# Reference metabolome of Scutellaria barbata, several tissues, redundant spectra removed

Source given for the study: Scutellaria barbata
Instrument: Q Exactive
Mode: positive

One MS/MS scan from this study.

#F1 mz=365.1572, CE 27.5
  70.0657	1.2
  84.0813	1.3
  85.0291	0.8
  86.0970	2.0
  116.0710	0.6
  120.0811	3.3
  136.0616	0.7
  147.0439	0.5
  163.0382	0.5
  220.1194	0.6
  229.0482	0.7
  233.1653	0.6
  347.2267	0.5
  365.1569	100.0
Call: By mass alone: 136.0616 C5H6N5+, 120.0811 C8H10N+, 116.0710 C5H10NO2+, 86.0970 C5H12N+, 84.0813 C5H10N+, 70.0657 C4H8N+. Commonly read as 136.0616 (protonated adenine), 120.0811 (phenylalanine immonium), 86.0970 (leucine or isoleucine immonium), though other structures fit. Tentative formulas, best first: C15H21N6O5+ 0.30. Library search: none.
